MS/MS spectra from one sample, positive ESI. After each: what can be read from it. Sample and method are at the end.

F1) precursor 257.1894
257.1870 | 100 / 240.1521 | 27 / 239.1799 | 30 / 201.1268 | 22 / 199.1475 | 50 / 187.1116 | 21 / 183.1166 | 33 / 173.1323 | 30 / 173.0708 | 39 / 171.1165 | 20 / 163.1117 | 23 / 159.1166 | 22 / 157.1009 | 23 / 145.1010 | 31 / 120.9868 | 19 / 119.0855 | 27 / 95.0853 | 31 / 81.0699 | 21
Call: Neutral losses: H2O to 239.1799, C4H8 to 201.1268. Low-mass fragments fit 173.1323 C13H17+, 171.1165 C13H15+, 163.1117 C11H15O+, 159.1166 C12H15+, 157.1009 C12H13+, 119.0855 C9H11+, 95.0853 C7H11+, 81.0699 C6H9+. Retention time: 10.6 min.

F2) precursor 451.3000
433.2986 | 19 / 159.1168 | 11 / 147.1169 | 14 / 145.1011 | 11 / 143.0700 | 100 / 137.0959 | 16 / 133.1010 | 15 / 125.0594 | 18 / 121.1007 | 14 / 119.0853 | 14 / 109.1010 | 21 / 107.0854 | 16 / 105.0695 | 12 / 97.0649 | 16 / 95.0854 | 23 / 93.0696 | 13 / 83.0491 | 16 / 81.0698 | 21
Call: Candidate ion formulas, none certain: C21H43N2O8+ (95% of fragment height). Low-mass fragments fit 159.1168 C12H15+, 147.1169 C11H15+, 143.0700 C7H11O3+, 137.0959 C9H13O+, 125.0594 C7H9O2+, 119.0853 C9H11+, 109.1010 C8H13+, 107.0854 C8H11+, 105.0695 C8H9+, 97.0649 C6H9O+, 95.0854 C7H11+, 93.0696 C7H9+, 83.0491 C5H7O+, 81.0698 C6H9+. Retention time: 9.7 min.

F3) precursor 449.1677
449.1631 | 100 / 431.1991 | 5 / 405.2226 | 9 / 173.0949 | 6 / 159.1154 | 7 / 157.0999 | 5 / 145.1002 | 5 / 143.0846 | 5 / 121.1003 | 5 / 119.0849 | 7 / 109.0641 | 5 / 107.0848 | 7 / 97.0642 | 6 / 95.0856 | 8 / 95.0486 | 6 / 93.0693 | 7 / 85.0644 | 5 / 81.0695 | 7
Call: Low-mass fragments fit 143.0846 C11H11+, 119.0849 C9H11+, 107.0848 C8H11+, 95.0856 C7H11+, 93.0693 C7H9+, 85.0644 C5H9O+, 81.0695 C6H9+. Retention time: 8.1 min.

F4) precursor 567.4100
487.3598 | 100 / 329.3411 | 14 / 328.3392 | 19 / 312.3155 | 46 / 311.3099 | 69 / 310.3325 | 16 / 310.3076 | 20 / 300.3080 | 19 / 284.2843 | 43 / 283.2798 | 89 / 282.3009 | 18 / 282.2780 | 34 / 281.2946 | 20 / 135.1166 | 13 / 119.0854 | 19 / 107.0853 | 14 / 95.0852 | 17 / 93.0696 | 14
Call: Low-mass fragments fit 135.1166 C10H15+, 119.0854 C9H11+, 107.0853 C8H11+, 95.0852 C7H11+, 93.0696 C7H9+. Retention time: 12.4 min.

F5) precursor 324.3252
324.3253 | 100 "C21H42NO+ precursor" / 307.2986 | 32 "C21H39O+ (NH3 lost)" / 301.0598 | 9 / 289.2884 | 32 "C21H37+ (H2O + NH3 lost)" / 149.1324 | 27 "C11H17+ (C10H25NO lost)" / 135.1165 | 24 "C10H15+ (C11H27NO lost)" / 121.1006 | 10 / 114.0912 | 8 "C6H12NO+" / 111.1162 | 21 "C8H15+" / 109.1010 | 29 "C8H13+" / 107.0853 | 9 "C8H11+" / 100.0753 | 10 "C5H10NO+" / 97.1012 | 48 "C7H13+" / 97.0647 | 9 "C6H9O+" / 95.0854 | 36 "C7H11+" / 85.1013 | 7 "C6H13+" / 83.0854 | 48 "C6H11+" / 81.0700 | 14 "C6H9+"
Call: Likely the lipid FA 21:1 amide (C21H41NO, [M+H]+). (p = 0.71). Retention time: 12.0 min.

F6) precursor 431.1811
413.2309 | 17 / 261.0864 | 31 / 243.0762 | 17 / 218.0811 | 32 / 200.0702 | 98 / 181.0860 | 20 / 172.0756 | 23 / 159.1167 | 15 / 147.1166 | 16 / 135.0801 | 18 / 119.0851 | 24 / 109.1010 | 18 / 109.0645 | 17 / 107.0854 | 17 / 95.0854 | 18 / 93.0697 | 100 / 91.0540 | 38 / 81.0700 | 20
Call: Candidate ion formulas, none certain: C22H27N2O7+ (96% of fragment height). The first would be C22H26N2O7 as [M+H]+. Under C22H27N2O7+: assigned ions: 261.0864 C13H13N2O4+, 243.0762 C13H11N2O3+, 218.0811 C12H12NO3+, 200.0702 C12H10NO2+, 181.0860 C10H13O3+, 172.0756 C11H10NO+, 159.1167 C12H15+, 147.1166 C11H15+, 135.0801 C9H11O+, 119.0851 C9H11+, 109.1010 C8H13+, 109.0645 C7H9O+, 107.0854 C8H11+, 95.0854 C7H11+, 93.0697 C7H9+, 91.0540 C7H7+, 81.0700 C6H9+. Retention time: 9.2 min.

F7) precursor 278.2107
278.2101 | 100 "C17H28NO2+ precursor" / 261.1480 | 14 / 260.2000 | 6 "C17H26NO+ (H2O lost)" / 260.1698 | 7 / 243.1374 | 7 / 232.1739 | 3 / 215.1426 | 2 "C15H19O+ (C2H9NO lost)" / 159.1159 | 2 "C12H15+ (C5H13NO2 lost)" / 157.1000 | 3 / 145.1003 | 2 / 140.0705 | 10 / 138.0625 | 6 / 137.0589 | 6 "C8H9O2+ (C9H19N lost)" / 122.0594 | 2 / 121.1006 | 3 / 109.1010 | 3 "C8H13+ (C9H15NO2 lost)" / 93.0696 | 2 "C7H9+ (C10H19NO2 lost)" / 83.0490 | 11 "C5H7O+ (C12H21NO lost)"
Call: The ion is C17H28NO2+. (p = 0.99). Retention time: 8.8 min.

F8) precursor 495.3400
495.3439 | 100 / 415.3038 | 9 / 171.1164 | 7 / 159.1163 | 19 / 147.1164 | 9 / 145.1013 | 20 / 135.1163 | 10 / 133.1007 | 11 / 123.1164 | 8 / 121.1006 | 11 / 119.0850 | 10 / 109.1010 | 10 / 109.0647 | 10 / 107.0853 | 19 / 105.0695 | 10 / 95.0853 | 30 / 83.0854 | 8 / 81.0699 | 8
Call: Low-mass fragments fit 171.1164 C13H15+, 159.1163 C12H15+, 147.1164 C11H15+, 135.1163 C10H15+, 123.1164 C9H15+, 119.0850 C9H11+, 109.1010 C8H13+, 109.0647 C7H9O+, 107.0853 C8H11+, 105.0695 C8H9+, 95.0853 C7H11+, 83.0854 C6H11+, 81.0699 C6H9+. Retention time: 10.3 min.

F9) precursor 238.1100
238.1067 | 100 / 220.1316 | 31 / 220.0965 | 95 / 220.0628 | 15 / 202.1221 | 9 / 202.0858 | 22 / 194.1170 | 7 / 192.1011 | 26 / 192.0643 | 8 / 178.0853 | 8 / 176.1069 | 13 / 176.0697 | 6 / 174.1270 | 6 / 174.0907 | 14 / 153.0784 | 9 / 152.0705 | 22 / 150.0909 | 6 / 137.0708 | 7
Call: Low-mass fragments fit 174.1270 C12H16N+. Retention time: 2.2 min.

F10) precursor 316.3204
316.3202 | 100 "C19H42NO2+ precursor" / 299.1977 | 6 / 298.1840 | 2 / 275.1613 | 8 / 253.1944 | 9 / 215.1102 | 1 / 211.1480 | 2 / 186.0987 | 2 / 169.1034 | 1 / 135.0803 | 1 / 133.1007 | 1 / 109.1011 | 1 "C8H13+" / 107.0853 | 2 "C8H11+" / 106.0860 | 22 "C4H12NO2+" / 95.0853 | 2 "C7H11+" / 88.0755 | 13 "C4H10NO+" / 85.1010 | 2 "C6H13+" / 81.0696 | 1 "C6H9+"
Call: Tentative composition C19H42NO2+. (p = 0.85). Retention time: 10.0 min.
Structure candidates for C19H38O2 [M+NH4]+, most likely first: FA 19:0, CCCCCCCCCCCCCCCCCCC(=O)O 30%; Methyl stearate, CCCCCCCCCCCCCCCCCC(=O)OC 20%; other 50%

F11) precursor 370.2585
353.2325 | 53 "C20H33O5+ (NH3 lost)" / 335.2212 | 98 "C20H31O4+ (H2O + NH3 lost)" / 335.1841 | 40 / 329.1716 | 100 / 321.1701 | 46 / 317.2107 | 72 "C20H29O3+ (2 H2O + NH3 lost)" / 289.2157 | 37 "C19H29O2+ (CH7NO3 lost)" / 217.1586 | 41 / 171.1014 | 32 "C9H15O3+ (C11H21NO2 lost)" / 155.1063 | 37 "C9H15O2+" / 145.1011 | 31 / 133.1008 | 43 / 123.0802 | 39 "C8H11O+" / 121.1010 | 31 / 119.0856 | 36 "C9H11+" / 109.1011 | 53 "C8H13+" / 95.0853 | 33 "C7H11+" / 93.0699 | 30 "C7H9+"
Call: C20H36NO5+; most likely C20H32O5 as [M+NH4]+. No structure assigned. (p = 0.94). Retention time: 9.0 min.

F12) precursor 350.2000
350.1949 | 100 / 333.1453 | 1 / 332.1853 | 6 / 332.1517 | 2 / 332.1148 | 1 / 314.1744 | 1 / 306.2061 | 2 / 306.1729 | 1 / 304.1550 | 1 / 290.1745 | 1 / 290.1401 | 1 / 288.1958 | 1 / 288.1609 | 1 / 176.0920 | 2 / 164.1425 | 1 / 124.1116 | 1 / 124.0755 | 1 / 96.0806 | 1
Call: Low-mass fragments fit 164.1425 C11H18N+, 124.1116 C8H14N+, 124.0755 C7H10NO+, 96.0806 C6H10N+. Retention time: 0.6 min.
